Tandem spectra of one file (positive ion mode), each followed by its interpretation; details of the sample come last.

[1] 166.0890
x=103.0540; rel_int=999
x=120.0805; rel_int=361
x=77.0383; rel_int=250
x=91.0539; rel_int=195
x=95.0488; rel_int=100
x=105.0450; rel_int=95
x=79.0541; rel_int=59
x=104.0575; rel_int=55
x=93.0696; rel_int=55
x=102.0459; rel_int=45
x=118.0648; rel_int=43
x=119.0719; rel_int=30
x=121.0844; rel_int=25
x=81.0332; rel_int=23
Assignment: [M+H]+ of C9H11NO2; a weak lead is Phenylalanine, NC(Cc1ccccc1)C(=O)O or something close to it. Observed at 30 s.
Candidates for C9H11NO2 [M+H]+, with the chance of each: Phenylalanine, NC(Cc1ccccc1)C(=O)O (35%) | not listed (65%)
Assigned peaks: m/z 120.0805 C8H10N+ loss of CH2O2 | m/z 118.0648 C8H8N+ loss of CH4O2 | m/z 103.0540 C8H7+ loss of CH5NO2 | m/z 95.0488 C6H7O+ loss of C3H5NO | m/z 93.0696 C7H9+ loss of C2H3NO2 | m/z 91.0539 C7H7+ loss of C2H5NO2 | m/z 79.0541 C6H7+ loss of C3H5NO2 | m/z 77.0383 C6H5+ loss of C3H7NO2

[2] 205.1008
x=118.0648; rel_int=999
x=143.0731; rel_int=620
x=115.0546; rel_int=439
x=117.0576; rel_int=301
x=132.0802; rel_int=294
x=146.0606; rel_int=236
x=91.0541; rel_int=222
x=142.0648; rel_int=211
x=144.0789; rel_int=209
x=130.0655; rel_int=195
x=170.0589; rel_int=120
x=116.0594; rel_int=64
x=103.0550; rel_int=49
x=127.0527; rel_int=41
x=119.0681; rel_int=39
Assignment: C11H13N2O2+; most likely C11H12N2O2 as [M+H]+. No structure assigned. Likely class: Indoles and derivatives. Observed at 56 s.
Candidates for C11H12N2O2 [M+H]+, with the chance of each: Tryptophan, NC(Cc1c[nH]c2ccccc12)C(=O)O (16%) | not listed (84%)
Assigned peaks: m/z 170.0589 C11H8NO+ loss of H2O + NH3 | m/z 146.0606 C9H8NO+ loss of C2H5NO | m/z 142.0648 C10H8N+ loss of CH5NO2 | m/z 132.0802 C9H10N+ loss of C2H3NO2 | m/z 130.0655 C9H8N+ loss of C2H5NO2 | m/z 127.0527 C10H7+ loss of CH6N2O2 | m/z 118.0648 C8H8N+ loss of C3H5NO2 | m/z 115.0546 C9H7+ loss of C2H6N2O2 | m/z 103.0550 C8H7+ | m/z 91.0541 C7H7+

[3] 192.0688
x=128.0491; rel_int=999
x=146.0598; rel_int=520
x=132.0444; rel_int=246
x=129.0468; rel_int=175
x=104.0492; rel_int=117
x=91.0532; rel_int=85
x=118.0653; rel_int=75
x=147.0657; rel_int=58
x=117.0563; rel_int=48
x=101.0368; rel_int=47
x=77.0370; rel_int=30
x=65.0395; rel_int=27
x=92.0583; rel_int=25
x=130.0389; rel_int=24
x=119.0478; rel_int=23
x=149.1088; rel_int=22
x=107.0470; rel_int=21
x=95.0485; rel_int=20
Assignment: Likely calcium adduct ion: CaC7H12N4+. Observed at 159 s.

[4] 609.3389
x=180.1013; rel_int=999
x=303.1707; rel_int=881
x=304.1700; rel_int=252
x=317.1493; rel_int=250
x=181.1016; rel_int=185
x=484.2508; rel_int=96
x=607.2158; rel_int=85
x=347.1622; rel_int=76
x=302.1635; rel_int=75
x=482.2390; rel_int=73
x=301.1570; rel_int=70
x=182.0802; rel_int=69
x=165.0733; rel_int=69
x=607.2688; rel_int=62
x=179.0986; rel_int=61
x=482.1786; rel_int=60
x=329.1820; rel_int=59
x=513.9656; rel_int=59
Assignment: Tentative composition C33H45N4O7+. Observed at 262 s.
Candidates for C33H44N4O7 [M+H]+, with the chance of each: CCC1=C(C)C(Cc2[nH]c(Cc3[nH]c(CC4NC(=O)C(C)=C4CCO)c(C)c3CCC(=O)O)c(CCC(=O)O)c2C)NC1=O (19%) | not listed (81%)
Assigned peaks: m/z 484.2508 C31H34NO4+ | m/z 482.2390 C30H32N3O3+ | m/z 304.1700 C21H22NO+ | m/z 302.1635 C20H20N3+ | m/z 301.1570 C22H21O+ | m/z 182.0802 C9H12NO3+ | m/z 181.1016 C14H13+ | m/z 180.1013 C10H14NO2+

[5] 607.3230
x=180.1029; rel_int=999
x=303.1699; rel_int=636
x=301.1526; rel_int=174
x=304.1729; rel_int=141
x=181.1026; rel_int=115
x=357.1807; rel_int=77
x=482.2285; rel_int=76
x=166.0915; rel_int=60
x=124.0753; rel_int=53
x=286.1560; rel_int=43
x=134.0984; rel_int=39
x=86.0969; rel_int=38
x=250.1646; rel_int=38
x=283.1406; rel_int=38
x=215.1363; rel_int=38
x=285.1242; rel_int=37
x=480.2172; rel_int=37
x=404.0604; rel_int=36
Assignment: C33H43N4O7+; most likely C33H42N4O7 as [M+H]+. No structure assigned. Likely class: Tetrapyrroles and derivatives. Observed at 263 s.
Assigned peaks: m/z 180.1029 C10H14NO2+ | m/z 124.0753 C7H10NO+

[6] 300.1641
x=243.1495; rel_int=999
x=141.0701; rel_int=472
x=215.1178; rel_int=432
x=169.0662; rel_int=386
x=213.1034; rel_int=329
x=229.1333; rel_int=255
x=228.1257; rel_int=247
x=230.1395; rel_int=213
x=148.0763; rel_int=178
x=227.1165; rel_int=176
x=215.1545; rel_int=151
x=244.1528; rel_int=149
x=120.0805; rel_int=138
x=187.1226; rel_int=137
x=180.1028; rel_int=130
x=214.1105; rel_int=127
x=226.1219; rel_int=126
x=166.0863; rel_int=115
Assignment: Tentative composition C18H22NO3+. Much of the strong signal is not assigned to this ion. Observed at 287 s.

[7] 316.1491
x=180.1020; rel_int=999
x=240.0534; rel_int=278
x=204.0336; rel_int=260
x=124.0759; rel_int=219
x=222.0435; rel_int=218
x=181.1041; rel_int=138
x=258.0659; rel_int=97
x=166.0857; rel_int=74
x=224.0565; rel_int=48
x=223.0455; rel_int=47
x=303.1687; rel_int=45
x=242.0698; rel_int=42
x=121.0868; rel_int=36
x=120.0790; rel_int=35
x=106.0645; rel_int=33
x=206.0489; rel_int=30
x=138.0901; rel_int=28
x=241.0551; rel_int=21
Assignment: Likely calcium adduct ion: CaC13H26NO5+. Observed at 319 s.

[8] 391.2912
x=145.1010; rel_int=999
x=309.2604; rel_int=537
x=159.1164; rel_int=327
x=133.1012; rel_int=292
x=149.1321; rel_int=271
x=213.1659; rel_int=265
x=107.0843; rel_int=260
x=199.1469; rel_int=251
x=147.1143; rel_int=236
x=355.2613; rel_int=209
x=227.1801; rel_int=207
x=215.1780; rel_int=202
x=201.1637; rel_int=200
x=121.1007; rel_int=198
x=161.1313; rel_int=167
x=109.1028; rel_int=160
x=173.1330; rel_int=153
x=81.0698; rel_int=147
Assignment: Tentatively 12-Ketolithocholic acid, CC(CCC(=O)O)C1CCC2C3CCC4CC(O)CCC4(C)C3CC(=O)C12C (C24H38O4, [M+H]+). Likely class: Steroids and steroid derivatives. Observed at 339 s.
Candidates for C24H38O4 [M+H]+, with the chance of each: 12-Ketolithocholic acid, CC(CCC(=O)O)C1CCC2C3CCC4CC(O)CCC4(C)C3CC(=O)C12C (55%) | CC(CC(O)C(=O)O)C1CCC2C3CCC4CCCCC4(C)C3CC(=O)C12C (5%) | 7beta-Hydroxy-12-oxo-5beta-cholan-24-oic Acid, CC(CCC(=O)O)C1CCC2C3C(O)CC4CCCCC4(C)C3CC(=O)C12C (4%) | not listed (36%)
Assigned peaks: m/z 355.2613 C24H35O2+ loss of 2 H2O | m/z 227.1801 C17H23+ | m/z 215.1780 C16H23+ | m/z 201.1637 C15H21+ | m/z 199.1469 C15H19+ | m/z 173.1330 C13H17+ | m/z 161.1313 C12H17+ | m/z 159.1164 C12H15+ | m/z 149.1321 C11H17+ | m/z 147.1143 C11H15+ | m/z 145.1010 C11H13+ | m/z 133.1012 C10H13+ | m/z 121.1007 C9H13+ | m/z 107.0843 C8H11+ | m/z 81.0698 C6H9+

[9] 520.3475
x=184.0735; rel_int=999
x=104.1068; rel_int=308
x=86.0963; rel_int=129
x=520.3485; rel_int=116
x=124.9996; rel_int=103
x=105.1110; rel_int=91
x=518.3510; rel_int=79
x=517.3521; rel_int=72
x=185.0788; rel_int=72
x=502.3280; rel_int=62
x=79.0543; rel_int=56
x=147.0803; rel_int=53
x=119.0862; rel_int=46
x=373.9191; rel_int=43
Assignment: C26H51NO7P+; most likely C26H50NO7P as [M+H]+. No structure assigned. Likely class: Glycerophospholipids. Observed at 376 s.
Assigned peaks: m/z 502.3280 C26H49NO6P+ loss of H2O | m/z 147.0803 C10H11O+ | m/z 124.9996 C2H6O4P+ | m/z 119.0862 C9H11+ | m/z 104.1068 C5H14NO+ | m/z 86.0963 C5H12N+ | m/z 79.0543 C6H7+

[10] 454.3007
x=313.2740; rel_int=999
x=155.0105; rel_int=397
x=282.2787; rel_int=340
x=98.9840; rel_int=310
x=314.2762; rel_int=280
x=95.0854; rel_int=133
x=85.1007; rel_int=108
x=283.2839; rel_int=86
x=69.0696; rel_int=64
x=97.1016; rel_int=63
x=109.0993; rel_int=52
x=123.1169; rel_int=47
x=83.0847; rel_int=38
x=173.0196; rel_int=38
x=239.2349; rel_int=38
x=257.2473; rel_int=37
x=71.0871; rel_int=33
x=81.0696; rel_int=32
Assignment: Likely the lipid LPE 16:0 (C21H44NO7P, [M+H]+). Observed at 386 s.
Assigned peaks: m/z 313.2740 C19H37O3+ | m/z 282.2787 C18H36NO+ | m/z 123.1169 C9H15+ | m/z 109.0993 C8H13+ | m/z 98.9840 H4O4P+ | m/z 97.1016 C7H13+ | m/z 95.0854 C7H11+ | m/z 85.1007 C6H13+ | m/z 69.0696 C5H9+

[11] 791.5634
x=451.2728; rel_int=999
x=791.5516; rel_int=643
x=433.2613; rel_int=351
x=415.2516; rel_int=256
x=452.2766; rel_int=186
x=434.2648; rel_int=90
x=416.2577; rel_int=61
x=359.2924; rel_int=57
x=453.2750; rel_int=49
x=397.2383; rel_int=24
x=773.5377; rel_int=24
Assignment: Ion formula C48H80KO6+; adduct and structure open. Another ion of the same compound would help confirm this. Observed at 416 s.

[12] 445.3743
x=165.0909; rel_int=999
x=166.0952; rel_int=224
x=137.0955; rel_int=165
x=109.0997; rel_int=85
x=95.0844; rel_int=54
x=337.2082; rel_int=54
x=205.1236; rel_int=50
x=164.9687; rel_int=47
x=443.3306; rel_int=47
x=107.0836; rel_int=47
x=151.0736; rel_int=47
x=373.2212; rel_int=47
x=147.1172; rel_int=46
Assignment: C29H49O3+; most likely C29H48O3 as [M+H]+. No structure assigned. Likely class: Prenol lipids. Observed at 442 s.
Candidates for C29H48O3 [M+H]+, with the chance of each: Cc1c(C)c2c(c(C)c1O)CCC(C)(CCCC(C)CCCC(C)CCCC(C)C=O)O2 (in silico) (9%) | Cc1c(C)c2c(c(C)c1O)CCC(C)(CCCC(C)CCCC(C)CCCC1(C)CO1)O2 (in silico) (4%) | Cc1c(C)c2c(c(C)c1O)CC(=O)C(C)(CCCC(C)CCCC(C)CCCC(C)C)O2 (3%) | not listed (84%)
Assigned peaks: m/z 205.1236 C13H17O2+ | m/z 165.0909 C10H13O2+ | m/z 151.0736 C9H11O2+ | m/z 147.1172 C11H15+ | m/z 137.0955 C9H13O+ | m/z 109.0997 C8H13+ | m/z 107.0836 C8H11+ | m/z 95.0844 C7H11+

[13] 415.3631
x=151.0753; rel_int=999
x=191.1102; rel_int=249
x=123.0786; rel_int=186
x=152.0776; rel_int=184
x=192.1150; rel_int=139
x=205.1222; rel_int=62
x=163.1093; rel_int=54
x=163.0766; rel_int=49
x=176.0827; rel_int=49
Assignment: Tentative composition C28H47O2+. Likely class: Prenol lipids. Observed at 518 s.
Candidates for C28H46O2 [M+H]+, with the chance of each: CC(C)=CCCC(C)CCCC(C)CCCC1(C)CCc2cc(O)c(C)c(C)c2O1 (28%) | CC(C)=CCCC(C)CCCC(C)CCCC1(C)CCc2c(C)c(O)cc(C)c2O1 (13%) | not listed (59%)
Assigned peaks: m/z 205.1222 C13H17O2+ | m/z 163.1093 C11H15O+ | m/z 151.0753 C9H11O2+ | m/z 123.0786 C8H11O+

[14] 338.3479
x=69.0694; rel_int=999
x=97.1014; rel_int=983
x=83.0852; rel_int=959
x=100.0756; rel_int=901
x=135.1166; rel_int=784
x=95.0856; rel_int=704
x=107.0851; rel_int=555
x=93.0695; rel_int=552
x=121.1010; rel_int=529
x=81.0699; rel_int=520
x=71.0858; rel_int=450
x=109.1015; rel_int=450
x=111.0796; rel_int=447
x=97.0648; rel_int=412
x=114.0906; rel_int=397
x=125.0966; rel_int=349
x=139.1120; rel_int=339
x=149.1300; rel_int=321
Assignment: C22H44NO+; most likely C22H43NO as [M+H]+. No structure assigned. Observed at 615 s.
Assigned peaks: m/z 149.1300 C11H17+ | m/z 139.1120 C9H15O+ | m/z 135.1166 C10H15+ | m/z 125.0966 C8H13O+ | m/z 121.1010 C9H13+ | m/z 114.0906 C6H12NO+ | m/z 111.0796 C7H11O+ | m/z 109.1015 C8H13+ | m/z 107.0851 C8H11+ | m/z 100.0756 C5H10NO+ | m/z 97.1014 C7H13+ | m/z 97.0648 C6H9O+ | m/z 95.0856 C7H11+ | m/z 93.0695 C7H9+ | m/z 83.0852 C6H11+ | m/z 81.0699 C6H9+ | m/z 71.0858 C5H11+ | m/z 69.0694 C5H9+

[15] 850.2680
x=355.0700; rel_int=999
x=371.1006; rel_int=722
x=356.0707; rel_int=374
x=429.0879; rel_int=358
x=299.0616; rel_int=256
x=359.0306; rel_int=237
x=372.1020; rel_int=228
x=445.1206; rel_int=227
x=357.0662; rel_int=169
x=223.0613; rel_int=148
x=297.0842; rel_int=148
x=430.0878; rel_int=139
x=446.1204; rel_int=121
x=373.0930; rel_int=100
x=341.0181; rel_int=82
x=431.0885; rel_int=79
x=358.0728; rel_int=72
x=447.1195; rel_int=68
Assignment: Reads as siloxane background ion. Observed at 625 s.

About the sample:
Source: Homo sapiens
Acquired on: maXis
Study design: Untargeted metabolomics of human fecal samples from people with inflammatory bowel disease (Crohn's disease, ulcerative colitis) and healthy people, to relate metabolite profiles to disease group and severity. Runs include extraction blanks, no-injection blanks and standard mixes.
Preparation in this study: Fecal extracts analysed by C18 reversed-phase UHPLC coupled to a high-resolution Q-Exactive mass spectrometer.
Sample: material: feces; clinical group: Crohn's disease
Study: IBD Severity Part 2 Human Samples
Repository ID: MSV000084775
